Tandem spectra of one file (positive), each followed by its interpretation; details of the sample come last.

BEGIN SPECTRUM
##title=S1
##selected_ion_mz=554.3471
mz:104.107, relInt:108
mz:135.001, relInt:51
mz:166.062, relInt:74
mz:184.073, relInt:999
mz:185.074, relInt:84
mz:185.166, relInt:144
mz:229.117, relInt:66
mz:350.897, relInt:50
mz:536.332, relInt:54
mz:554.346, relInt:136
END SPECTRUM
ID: Ion C26H53NO9P+, likely [M+H]+ of C26H52NO9P; structure open. Class: Glycerophospholipids. RT 5.4 min.
Structure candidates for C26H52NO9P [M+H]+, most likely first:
- 9% CC(=O)OC(COCCCCCCCCCCCCCCCC(=O)O)COP(=O)([O-])OCC[N+](C)(C)C
- 91% not listed
Peak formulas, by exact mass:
- 104.107 C5H14NO+
- 166.062 C5H13NO3P+
- 184.073 C5H15NO4P+
- 536.332 C26H51NO8P+ (H2O lost)
- 554.346 precursor

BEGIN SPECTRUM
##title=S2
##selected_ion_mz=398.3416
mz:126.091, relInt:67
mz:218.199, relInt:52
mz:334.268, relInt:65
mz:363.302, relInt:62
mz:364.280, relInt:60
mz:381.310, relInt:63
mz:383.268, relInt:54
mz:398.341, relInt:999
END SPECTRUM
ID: Best ion formula, uncertain: C27H44NO+. RT 5.5 min.

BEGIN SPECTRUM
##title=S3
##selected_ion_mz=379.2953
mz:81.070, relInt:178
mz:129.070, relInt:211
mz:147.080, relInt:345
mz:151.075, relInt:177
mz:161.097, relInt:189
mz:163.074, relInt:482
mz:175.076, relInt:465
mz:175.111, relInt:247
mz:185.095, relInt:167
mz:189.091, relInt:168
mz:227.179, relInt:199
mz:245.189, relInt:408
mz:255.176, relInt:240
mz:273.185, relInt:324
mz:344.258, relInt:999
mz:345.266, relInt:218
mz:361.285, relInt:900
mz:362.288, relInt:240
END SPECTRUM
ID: Best ion formula, uncertain: C22H39N2O3+. RT 5.5 min.
Peak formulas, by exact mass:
- 81.070 C6H9+
- 129.070 C10H9+
- 147.080 C10H11O+
- 151.075 C9H11O2+
- 163.074 C10H11O2+
- 175.076 C11H11O2+
- 175.111 C12H15O+
- 185.095 C13H13O+ (C9H26N2O2 lost)
- 189.091 C12H13O2+ (C10H26N2O lost)
- 245.189 C17H25O+ (C5H14N2O2 lost)
- 344.258 C22H34NO2+ (H2O + NH3 lost)
- 345.266 C22H35NO2+•
- 361.285 C22H37N2O2+ (H2O lost)

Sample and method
Source given for the study: food metagenome
MS platform: maXis
Preparation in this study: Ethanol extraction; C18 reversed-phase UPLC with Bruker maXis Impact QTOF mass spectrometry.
Method: C18 RP-UPLC, Bruker maXis Impact QTOF
Extract: ethanol
Material: food
Data set: ONR - Human Diet - QTOF
